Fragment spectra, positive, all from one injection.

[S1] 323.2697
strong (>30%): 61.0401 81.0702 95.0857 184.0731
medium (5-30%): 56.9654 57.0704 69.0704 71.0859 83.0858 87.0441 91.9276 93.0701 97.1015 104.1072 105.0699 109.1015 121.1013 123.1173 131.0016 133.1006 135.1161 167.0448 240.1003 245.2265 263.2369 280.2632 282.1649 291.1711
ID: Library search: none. Formula: undetermined. By mass alone: 123.1173 C9H15+, 121.1013 C9H13+, 109.1015 C8H13+, 105.0699 C8H9+, 104.1072 C5H14NO+, 97.1015 C7H13+, 95.0857 C7H11+, 93.0701 C7H9+, 87.0441 C4H7O2+, 83.0858 C6H11+, 81.0702 C6H9+, 71.0859 C5H11+, 69.0704 C5H9+, 57.0704 C4H9+. Possible markers: 104.1072 (choline). Retention time: 6.2 min.

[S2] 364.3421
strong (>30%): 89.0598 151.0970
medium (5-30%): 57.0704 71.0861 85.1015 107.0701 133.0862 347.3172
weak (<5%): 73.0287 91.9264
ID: [M+NH4]+ of C20H42O4; probably 2-[2-(2-tetradecoxyethoxy)ethoxy]ethanol, CCCCCCCCCCCCCCOCCOCCOCCO or a near isomer. Likely class: Organooxygen compounds. (p = 0.71). Retention time: 6.4 min.
Annotated peaks: 347.3172 C20H43O4+ (loss of NH3); 151.0970 C6H15O4+; 107.0701 C4H11O3+; 85.1015 C6H13+; 73.0287 C3H5O2+; 71.0861 C5H11+; 57.0704 C4H9+
Candidates for C20H42O4 [M+NH4]+, with the chance of each: 0.71 2-[2-(2-tetradecoxyethoxy)ethoxy]ethanol, CCCCCCCCCCCCCCOCCOCCOCCO; 0.29 none of these

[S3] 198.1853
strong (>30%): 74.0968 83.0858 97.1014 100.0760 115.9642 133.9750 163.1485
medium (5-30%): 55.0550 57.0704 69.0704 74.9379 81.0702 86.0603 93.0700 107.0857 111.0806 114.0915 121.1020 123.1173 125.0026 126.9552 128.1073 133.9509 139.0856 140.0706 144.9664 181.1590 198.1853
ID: Composition C12H24NO+; not identified further. (p = 0.99). Retention time: 6.7 min.
Annotated peaks: 198.1853 precursor; 181.1590 C12H21O+ (loss of NH3); 163.1485 C12H19+ (loss of H2O + NH3); 128.1073 C7H14NO+ (loss of C5H10); 123.1173 C9H15+ (loss of C3H9NO); 121.1020 C9H13+ (loss of C3H11NO); 114.0915 C6H12NO+ (loss of C6H12); 111.0806 C7H11O+ (loss of C5H13N); 107.0857 C8H11+ (loss of C4H13NO); 100.0760 C5H10NO+ (loss of C7H14); 97.1014 C7H13+ (loss of C5H11NO); 93.0700 C7H9+ (loss of C5H15NO); 86.0603 C4H8NO+ (loss of C8H16); 83.0858 C6H11+ (loss of C6H13NO); 81.0702 C6H9+ (loss of C6H15NO); 74.0968 C4H12N+ (loss of C8H12O); 69.0704 C5H9+ (loss of C7H15NO); 57.0704 C4H9+ (loss of C8H15NO); 55.0550 C4H7+ (loss of C8H17NO)

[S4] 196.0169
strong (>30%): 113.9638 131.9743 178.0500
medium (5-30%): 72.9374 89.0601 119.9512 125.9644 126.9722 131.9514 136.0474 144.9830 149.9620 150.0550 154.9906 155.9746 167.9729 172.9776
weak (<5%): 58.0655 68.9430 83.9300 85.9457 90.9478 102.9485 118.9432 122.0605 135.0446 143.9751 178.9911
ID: Reads as inorganic or metal-containing ion. (p = 0.80). Retention time: 6.1 min.

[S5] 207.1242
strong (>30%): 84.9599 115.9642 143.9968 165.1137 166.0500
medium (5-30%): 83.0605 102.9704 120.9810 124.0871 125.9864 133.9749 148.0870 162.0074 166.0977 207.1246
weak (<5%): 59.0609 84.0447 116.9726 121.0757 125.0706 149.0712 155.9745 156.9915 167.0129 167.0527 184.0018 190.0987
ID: Ion formula probably C10H15N4O+. The call may need more than this one scan. Some main peaks are unassigned, so the spectrum may be mixed. Retention time: 6.2 min.

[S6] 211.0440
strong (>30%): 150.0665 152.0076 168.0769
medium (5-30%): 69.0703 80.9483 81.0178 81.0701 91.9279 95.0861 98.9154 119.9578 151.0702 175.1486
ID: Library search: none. Formula: undetermined. By mass alone: 81.0701 C6H9+, 69.0703 C5H9+. Retention time: 6.5 min.

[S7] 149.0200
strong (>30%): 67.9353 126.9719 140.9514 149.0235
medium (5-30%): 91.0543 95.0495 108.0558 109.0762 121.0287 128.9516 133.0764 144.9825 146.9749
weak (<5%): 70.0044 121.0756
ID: Reads as inorganic or metal-containing ion. (p = 0.80). Retention time: 6.3 min.

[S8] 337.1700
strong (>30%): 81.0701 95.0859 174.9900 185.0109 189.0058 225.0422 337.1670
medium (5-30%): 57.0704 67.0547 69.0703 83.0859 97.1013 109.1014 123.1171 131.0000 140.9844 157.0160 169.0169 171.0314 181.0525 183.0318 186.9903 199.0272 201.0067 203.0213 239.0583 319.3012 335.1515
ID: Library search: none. Formula: undetermined. By mass alone: 123.1171 C9H15+, 109.1014 C8H13+, 97.1013 C7H13+, 95.0859 C7H11+, 83.0859 C6H11+, 81.0701 C6H9+, 69.0703 C5H9+, 67.0547 C5H7+, 57.0704 C4H9+. Retention time: 6.4 min.

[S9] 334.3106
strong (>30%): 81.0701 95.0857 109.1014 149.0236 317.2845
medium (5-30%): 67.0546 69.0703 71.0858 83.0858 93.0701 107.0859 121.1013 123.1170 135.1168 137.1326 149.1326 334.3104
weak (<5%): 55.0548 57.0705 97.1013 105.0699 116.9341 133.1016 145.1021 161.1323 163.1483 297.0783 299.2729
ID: Composition C22H40NO+; not identified further. (p = 1.00). Retention time: 6.7 min.
Annotated peaks: 334.3104 precursor; 317.2845 C22H37O+ (loss of NH3); 163.1483 C12H19+ (loss of C10H21NO); 149.1326 C11H17+ (loss of C11H23NO); 137.1326 C10H17+ (loss of C12H23NO); 135.1168 C10H15+ (loss of C12H25NO); 123.1170 C9H15+; 121.1013 C9H13+; 109.1014 C8H13+; 107.0859 C8H11+; 95.0857 C7H11+; 93.0701 C7H9+; 83.0858 C6H11+; 81.0701 C6H9+; 71.0858 C5H11+; 69.0703 C5H9+; 67.0546 C5H7+; 55.0548 C4H7+

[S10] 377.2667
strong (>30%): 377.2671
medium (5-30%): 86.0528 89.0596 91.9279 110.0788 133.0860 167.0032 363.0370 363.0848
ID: Ion formula probably C21H38NaO4+. Retention time: 6.1 min.

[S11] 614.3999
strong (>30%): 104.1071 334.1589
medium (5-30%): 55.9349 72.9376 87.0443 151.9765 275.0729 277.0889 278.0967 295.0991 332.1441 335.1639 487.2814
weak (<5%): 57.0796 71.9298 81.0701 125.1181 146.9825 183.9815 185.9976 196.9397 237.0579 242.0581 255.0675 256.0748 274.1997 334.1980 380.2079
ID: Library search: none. Formula: undetermined. By mass alone: 104.1071 C5H14NO+, 87.0443 C4H7O2+. Possible markers: 104.1071 (choline). Retention time: 6.5 min.

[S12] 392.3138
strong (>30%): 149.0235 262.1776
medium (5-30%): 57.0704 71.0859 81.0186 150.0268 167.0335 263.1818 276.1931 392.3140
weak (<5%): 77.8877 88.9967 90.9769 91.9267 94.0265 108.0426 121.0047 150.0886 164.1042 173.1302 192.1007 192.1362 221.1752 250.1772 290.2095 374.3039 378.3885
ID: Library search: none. Ranked ion formulas (unconfirmed): C22H43NNaO3+ 0.08. By mass alone: 71.0859 C5H11+, 57.0704 C4H9+. Retention time: 6.1 min.

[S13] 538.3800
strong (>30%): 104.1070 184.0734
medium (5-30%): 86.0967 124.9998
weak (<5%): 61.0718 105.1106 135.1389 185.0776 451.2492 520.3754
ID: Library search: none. Formula: undetermined. By mass alone: 104.1070 C5H14NO+, 86.0967 C5H12N+. Possible markers: 104.1070 (choline). Retention time: 6.0 min.

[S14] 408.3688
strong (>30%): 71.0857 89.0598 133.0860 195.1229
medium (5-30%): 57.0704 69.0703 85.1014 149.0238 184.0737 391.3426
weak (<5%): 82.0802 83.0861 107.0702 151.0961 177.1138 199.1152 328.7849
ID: [M+NH4]+ of C22H46O5; a weak lead is 2-[2-[2-(2-tetradecoxyethoxy)ethoxy]ethoxy]ethanol, CCCCCCCCCCCCCCOCCOCCOCCOCCO or something close to it. Likely class: Organooxygen compounds. (p = 0.68). Retention time: 6.3 min.
Annotated peaks: 391.3426 C22H47O5+ (loss of NH3); 195.1229 C8H19O5+; 107.0702 C4H11O3+; 85.1014 C6H13+; 83.0861 C6H11+; 71.0857 C5H11+; 69.0703 C5H9+; 57.0704 C4H9+
Candidates for C22H46O5 [M+NH4]+, with the chance of each: 0.68 2-[2-[2-(2-tetradecoxyethoxy)ethoxy]ethoxy]ethanol, CCCCCCCCCCCCCCOCCOCCOCCOCCO; 0.32 none of these

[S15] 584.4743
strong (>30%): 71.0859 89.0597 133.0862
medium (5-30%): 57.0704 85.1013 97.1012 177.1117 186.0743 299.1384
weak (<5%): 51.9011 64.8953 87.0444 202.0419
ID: [M+NH4]+ of C30H62O9; a weak lead is CCCCCCCCCCCCCCOCCOCCOCCOCCOCCOCCOCCOCCO or something close to it. Likely class: Organooxygen compounds. (p = 0.60). Retention time: 6.3 min.
Annotated peaks: 177.1117 C8H17O4+; 133.0862 C6H13O3+; 97.1012 C7H13+; 89.0597 C4H9O2+; 87.0444 C4H7O2+; 85.1013 C6H13+; 71.0859 C5H11+; 57.0704 C4H9+
Candidates for C30H62O9 [M+NH4]+, with the chance of each: 0.60 CCCCCCCCCCCCCCOCCOCCOCCOCCOCCOCCOCCOCCO; 0.40 none of these

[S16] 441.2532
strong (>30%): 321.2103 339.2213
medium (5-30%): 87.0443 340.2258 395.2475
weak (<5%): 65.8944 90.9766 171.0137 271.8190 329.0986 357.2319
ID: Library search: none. Ranked ion formulas (unconfirmed): C20H43O6P2+ 0.55; C21H37N4O4S+ 0.44. The first would be C20H42O6P2 as [M+H]+. If C20H43O6P2+: main product ions: 395.2475 C19H41O4P2+, 339.2213 C16H37O3P2+, 87.0443 C4H7O2+. Mass differences fit CH2O2 to 395.2475. Retention time: 6.4 min.

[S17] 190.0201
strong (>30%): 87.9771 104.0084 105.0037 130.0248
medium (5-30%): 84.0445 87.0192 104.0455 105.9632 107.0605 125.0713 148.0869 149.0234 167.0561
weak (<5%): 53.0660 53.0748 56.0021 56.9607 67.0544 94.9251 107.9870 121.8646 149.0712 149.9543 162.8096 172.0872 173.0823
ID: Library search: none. Formula: undetermined. Retention time: 6.6 min.

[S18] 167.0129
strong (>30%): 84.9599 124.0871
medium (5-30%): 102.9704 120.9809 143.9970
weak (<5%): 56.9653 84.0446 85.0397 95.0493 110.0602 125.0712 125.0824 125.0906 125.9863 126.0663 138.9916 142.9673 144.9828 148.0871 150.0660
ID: Probably not a sample metabolite as such: calcium adduct ion, CaC5H7N2O2+. (p = 0.89). Retention time: 6.5 min.

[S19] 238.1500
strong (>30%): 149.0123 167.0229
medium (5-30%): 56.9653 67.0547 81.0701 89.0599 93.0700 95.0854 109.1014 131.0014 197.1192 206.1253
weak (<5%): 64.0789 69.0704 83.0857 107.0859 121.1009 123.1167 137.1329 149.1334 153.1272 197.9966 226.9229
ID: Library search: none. Formula: undetermined. Retention time: 6.1 min.

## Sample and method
Species: Homo sapiens
Instrument: Q Exactive
Preparation in this study: DDA LC-MS/MS on Q Exactive; plasma (NIST SRM 1950) alone or spiked with PEG or swab extract.
Study design: Evaluation dataset for a computational Kendrick mass filter that removes oligomer (polymer) ions from mass spectra. Runs include plasma reference material, plasma spiked with polyethylene glycol or swab extract, and the polymer and swab extract alone.
Treatment: unspiked
Method: DDA, Q Exactive
Material: plasma (NIST SRM 1950)
Project: KendrickMassFilter EvaluationDataset PUBLIC
Accession: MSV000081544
